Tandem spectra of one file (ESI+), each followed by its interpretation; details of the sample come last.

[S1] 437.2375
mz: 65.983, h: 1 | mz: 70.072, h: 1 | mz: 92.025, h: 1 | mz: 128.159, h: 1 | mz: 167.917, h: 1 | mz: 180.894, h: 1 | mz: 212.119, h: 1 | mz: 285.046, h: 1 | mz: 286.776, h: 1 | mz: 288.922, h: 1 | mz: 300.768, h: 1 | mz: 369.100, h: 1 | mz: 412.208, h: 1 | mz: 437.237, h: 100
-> The ion is C18H38NaO10+. This ion alone may not settle the call. Energy setting: 20.

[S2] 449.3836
mz: 57.070, h: 22, id: C4H9+ | mz: 61.928, h: 3 | mz: 67.064, h: 3 | mz: 71.086, h: 23, id: C5H11+ | mz: 85.101, h: 24, id: C6H13+ | mz: 87.044, h: 8, id: C4H7O2+ | mz: 89.060, h: 100 | mz: 90.977, h: 5 | mz: 91.120, h: 3 | mz: 120.848, h: 5 | mz: 124.853, h: 5 | mz: 130.086, h: 6 | mz: 131.107, h: 26, id: C7H15O2+ | mz: 133.086, h: 7 | mz: 177.112, h: 6 | mz: 178.227, h: 20 | mz: 235.827, h: 5 | mz: 243.960, h: 5 | mz: 257.248, h: 25, id: C16H33O2+ | mz: 273.063, h: 3 | mz: 287.180, h: 4 | mz: 313.739, h: 5 | mz: 315.289, h: 22, id: C19H39O3+ | mz: 355.075, h: 5 | mz: 356.421, h: 5 | mz: 412.152, h: 5 | mz: 412.881, h: 5 | mz: 415.281, h: 3 | mz: 420.418, h: 5 | mz: 434.295, h: 5
-> C25H53O6+; most likely C25H52O6 as [M+H]+. No structure assigned. Energy setting: 20.
Ranked candidates for C25H52O6 [M+H]+: CCCCCCCCCCCCCCCOCCOCCOCCOCCOCCO 0.29; something else 0.71

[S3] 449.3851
mz: 57.070, h: 14, id: C4H9+ | mz: 59.049, h: 6, id: C3H7O+ | mz: 71.086, h: 19, id: C5H11+ | mz: 73.065, h: 5, id: C4H9O+ | mz: 85.102, h: 17, id: C6H13+ | mz: 87.044, h: 6, id: C4H7O2+ | mz: 87.081, h: 3 | mz: 89.060, h: 100 | mz: 90.977, h: 9 | mz: 97.101, h: 4 | mz: 99.117, h: 4 | mz: 111.117, h: 3 | mz: 113.133, h: 3 | mz: 115.016, h: 3 | mz: 131.107, h: 28, id: C7H15O2+ | mz: 134.965, h: 3 | mz: 147.102, h: 7, id: C7H15O3+ | mz: 177.112, h: 3 | mz: 193.073, h: 3 | mz: 195.123, h: 5, id: C8H19O5+ | mz: 257.248, h: 28, id: C16H33O2+ | mz: 266.999, h: 4 | mz: 294.841, h: 2 | mz: 301.214, h: 4 | mz: 315.291, h: 18, id: C19H39O3+ | mz: 316.723, h: 3 | mz: 319.892, h: 3 | mz: 323.234, h: 3 | mz: 370.838, h: 3 | mz: 449.384, h: 5, id: C25H53O6+ precursor
-> Best ion formula, uncertain: C25H53O6+. This ion alone may not settle the call. Energy setting: 20.

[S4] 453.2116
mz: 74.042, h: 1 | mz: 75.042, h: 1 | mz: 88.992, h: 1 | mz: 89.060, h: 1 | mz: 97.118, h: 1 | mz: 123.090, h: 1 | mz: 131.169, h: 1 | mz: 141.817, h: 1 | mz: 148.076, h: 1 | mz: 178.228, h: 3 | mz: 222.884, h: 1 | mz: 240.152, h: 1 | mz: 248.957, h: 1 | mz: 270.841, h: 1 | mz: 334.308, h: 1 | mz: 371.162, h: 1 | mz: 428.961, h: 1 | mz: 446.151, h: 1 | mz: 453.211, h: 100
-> Best ion formula, uncertain: C18H38KO10+. This ion alone may not settle the call. Energy setting: 20.

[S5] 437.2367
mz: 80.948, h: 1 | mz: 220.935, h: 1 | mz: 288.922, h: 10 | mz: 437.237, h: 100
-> The ion is C18H38NaO10+. This ion alone may not settle the call. Energy setting: 15.

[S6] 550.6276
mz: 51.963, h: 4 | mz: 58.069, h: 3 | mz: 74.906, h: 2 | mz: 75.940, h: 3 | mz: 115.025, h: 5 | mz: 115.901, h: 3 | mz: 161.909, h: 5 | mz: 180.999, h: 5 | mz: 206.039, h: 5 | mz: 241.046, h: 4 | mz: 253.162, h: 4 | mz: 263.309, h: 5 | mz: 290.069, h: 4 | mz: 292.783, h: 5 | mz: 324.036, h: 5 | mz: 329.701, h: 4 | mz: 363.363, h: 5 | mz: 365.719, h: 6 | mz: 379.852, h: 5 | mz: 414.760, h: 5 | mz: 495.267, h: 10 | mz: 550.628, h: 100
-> Best ion formula, uncertain: C38H80N+. This scan alone may not settle the call. Energy setting: 20.

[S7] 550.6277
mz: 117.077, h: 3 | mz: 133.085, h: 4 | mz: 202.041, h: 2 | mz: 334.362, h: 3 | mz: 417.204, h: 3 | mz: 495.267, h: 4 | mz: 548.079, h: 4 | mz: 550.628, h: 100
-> Best ion formula, uncertain: C38H80N+. This scan alone may not settle the call. Energy setting: 20.

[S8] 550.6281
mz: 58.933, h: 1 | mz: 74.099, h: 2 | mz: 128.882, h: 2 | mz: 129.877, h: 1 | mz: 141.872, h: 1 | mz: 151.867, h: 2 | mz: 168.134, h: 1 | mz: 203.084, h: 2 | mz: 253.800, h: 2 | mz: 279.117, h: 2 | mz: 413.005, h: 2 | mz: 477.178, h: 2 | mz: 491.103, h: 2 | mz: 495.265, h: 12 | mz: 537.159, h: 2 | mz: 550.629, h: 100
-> Best ion formula, uncertain: C38H80N+. This scan alone may not settle the call. Energy setting: 20.

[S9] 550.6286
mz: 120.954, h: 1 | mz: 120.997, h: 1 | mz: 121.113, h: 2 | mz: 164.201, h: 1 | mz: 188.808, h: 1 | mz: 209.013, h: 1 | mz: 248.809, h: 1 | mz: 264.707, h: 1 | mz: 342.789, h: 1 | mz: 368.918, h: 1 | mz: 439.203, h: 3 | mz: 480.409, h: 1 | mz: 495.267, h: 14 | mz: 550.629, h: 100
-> Best ion formula, uncertain: C38H80N+. This scan alone may not settle the call. Energy setting: 20.

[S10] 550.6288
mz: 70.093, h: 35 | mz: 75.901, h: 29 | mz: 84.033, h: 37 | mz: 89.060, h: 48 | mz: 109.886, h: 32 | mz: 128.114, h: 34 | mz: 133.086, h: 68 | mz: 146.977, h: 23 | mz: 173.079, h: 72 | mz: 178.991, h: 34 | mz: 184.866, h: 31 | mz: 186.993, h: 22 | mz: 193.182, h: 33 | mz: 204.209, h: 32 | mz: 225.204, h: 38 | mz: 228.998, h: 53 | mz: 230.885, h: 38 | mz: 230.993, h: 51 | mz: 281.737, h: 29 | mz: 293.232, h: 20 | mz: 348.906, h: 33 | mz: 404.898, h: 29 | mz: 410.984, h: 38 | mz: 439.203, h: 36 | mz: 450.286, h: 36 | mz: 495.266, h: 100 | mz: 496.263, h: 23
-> Best ion formula, uncertain: C38H80N+. Some main peaks are unassigned, so the spectrum may be mixed. Energy setting: 20.

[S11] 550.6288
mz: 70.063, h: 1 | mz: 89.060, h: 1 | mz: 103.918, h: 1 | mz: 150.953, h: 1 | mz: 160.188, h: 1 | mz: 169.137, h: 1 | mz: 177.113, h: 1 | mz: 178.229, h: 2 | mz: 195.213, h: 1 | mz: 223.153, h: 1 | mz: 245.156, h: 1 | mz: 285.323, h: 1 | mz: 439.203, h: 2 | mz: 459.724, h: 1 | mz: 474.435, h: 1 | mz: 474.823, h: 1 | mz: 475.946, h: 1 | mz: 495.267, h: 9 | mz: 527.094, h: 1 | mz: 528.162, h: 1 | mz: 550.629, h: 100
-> Best ion formula, uncertain: C38H80N+. This scan alone may not settle the call. Energy setting: 20.

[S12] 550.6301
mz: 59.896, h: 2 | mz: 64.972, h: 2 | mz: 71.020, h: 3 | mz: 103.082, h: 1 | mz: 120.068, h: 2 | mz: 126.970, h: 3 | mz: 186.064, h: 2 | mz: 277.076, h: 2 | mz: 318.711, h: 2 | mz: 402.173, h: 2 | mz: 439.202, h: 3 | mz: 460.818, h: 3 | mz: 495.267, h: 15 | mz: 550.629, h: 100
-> Best ion formula, uncertain: C38H80N+. This scan alone may not settle the call. Energy setting: 20.

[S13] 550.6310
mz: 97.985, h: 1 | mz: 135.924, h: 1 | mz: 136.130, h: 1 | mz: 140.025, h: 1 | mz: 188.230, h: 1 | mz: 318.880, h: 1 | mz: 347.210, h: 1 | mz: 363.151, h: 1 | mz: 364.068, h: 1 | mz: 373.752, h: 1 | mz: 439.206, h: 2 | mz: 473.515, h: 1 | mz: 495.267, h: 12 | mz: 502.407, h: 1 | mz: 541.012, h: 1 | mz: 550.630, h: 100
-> Best ion formula, uncertain: C38H80N+. This scan alone may not settle the call. Energy setting: 20.

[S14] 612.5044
mz: 57.070, h: 14, id: C4H9+ | mz: 71.086, h: 12, id: C5H11+ | mz: 85.101, h: 16, id: C6H13+ | mz: 89.060, h: 61 | mz: 97.101, h: 4, id: C7H13+ | mz: 99.117, h: 5, id: C7H15+ | mz: 102.038, h: 4 | mz: 111.117, h: 6, id: C8H15+ | mz: 113.132, h: 7, id: C8H17+ | mz: 117.091, h: 9, id: C6H13O2+ | mz: 131.107, h: 33, id: C7H15O2+ | mz: 133.086, h: 9 | mz: 143.976, h: 4 | mz: 154.810, h: 4 | mz: 169.195, h: 5, id: C12H25+ | mz: 175.133, h: 6, id: C9H19O3+ | mz: 177.112, h: 15 | mz: 178.226, h: 12 | mz: 209.084, h: 4 | mz: 213.221, h: 8, id: C14H29O+ | mz: 235.154, h: 7, id: C11H23O5+ | mz: 237.170, h: 5, id: C11H25O5+ | mz: 257.248, h: 100, id: C16H33O2+ | mz: 301.274, h: 21, id: C18H37O3+ | mz: 357.068, h: 6 | mz: 363.310, h: 7, id: C20H43O5+ | mz: 371.227, h: 5, id: C16H35O9+ | mz: 384.384, h: 4 | mz: 403.344, h: 5 | mz: 421.352, h: 7 | mz: 539.306, h: 4 | mz: 572.678, h: 4 | mz: 590.810, h: 4 | mz: 595.476, h: 4 | mz: 600.105, h: 4 | mz: 612.502, h: 6, id: C32H70NO9+ precursor
-> [M+NH4]+ of C32H66O9; a weak lead is CCCCCCCCCCCCCCOCC(C)OCC(C)OCCOCCOCCOCCOCCOCCO or something close to it. Energy setting: 20.

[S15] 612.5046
mz: 57.070, h: 12, id: C4H9+ | mz: 85.101, h: 17, id: C6H13+ | mz: 89.060, h: 53 | mz: 117.091, h: 7, id: C6H13O2+ | mz: 124.955, h: 4 | mz: 131.107, h: 24, id: C7H15O2+ | mz: 175.134, h: 6, id: C9H19O3+ | mz: 177.112, h: 14 | mz: 178.207, h: 7 | mz: 202.995, h: 5 | mz: 213.221, h: 6, id: C14H29O+ | mz: 257.248, h: 100, id: C16H33O2+ | mz: 266.131, h: 5 | mz: 301.274, h: 22, id: C18H37O3+ | mz: 348.678, h: 5 | mz: 354.188, h: 6 | mz: 363.311, h: 7, id: C20H43O5+ | mz: 396.074, h: 6 | mz: 403.341, h: 8 | mz: 424.652, h: 6 | mz: 559.600, h: 6 | mz: 567.299, h: 5
-> [M+NH4]+ of C32H66O9; a weak lead is CCCCCCCCCCCCCCOCC(C)OCC(C)OCCOCCOCCOCCOCCOCCO or something close to it. Energy setting: 20.

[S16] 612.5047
mz: 57.070, h: 13, id: C4H9+ | mz: 59.049, h: 5, id: C3H7O+ | mz: 62.001, h: 5 | mz: 71.086, h: 9, id: C5H11+ | mz: 85.101, h: 11, id: C6H13+ | mz: 89.060, h: 55 | mz: 100.065, h: 6 | mz: 111.117, h: 6, id: C8H15+ | mz: 117.091, h: 10, id: C6H13O2+ | mz: 119.050, h: 5, id: C8H7O+ | mz: 131.107, h: 28, id: C7H15O2+ | mz: 133.086, h: 8 | mz: 140.182, h: 5 | mz: 140.938, h: 5 | mz: 145.038, h: 5 | mz: 159.026, h: 5 | mz: 175.133, h: 8, id: C9H19O3+ | mz: 177.112, h: 11 | mz: 218.249, h: 4 | mz: 235.154, h: 6, id: C11H23O5+ | mz: 238.016, h: 6 | mz: 257.248, h: 100, id: C16H33O2+ | mz: 291.151, h: 6 | mz: 301.274, h: 15, id: C18H37O3+ | mz: 348.975, h: 5 | mz: 352.129, h: 6 | mz: 363.311, h: 9, id: C20H43O5+ | mz: 403.342, h: 8 | mz: 483.353, h: 5, id: C24H51O9+ | mz: 488.130, h: 5 | mz: 530.317, h: 6 | mz: 576.453, h: 5 | mz: 612.501, h: 6, id: C32H70NO9+ precursor
-> [M+NH4]+ of C32H66O9; a weak lead is CCCCCCCCCCCCCCOCC(C)OCC(C)OCCOCCOCCOCCOCCOCCO or something close to it. Energy setting: 20.

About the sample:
Organism listed for the study: Homo sapiens
Study: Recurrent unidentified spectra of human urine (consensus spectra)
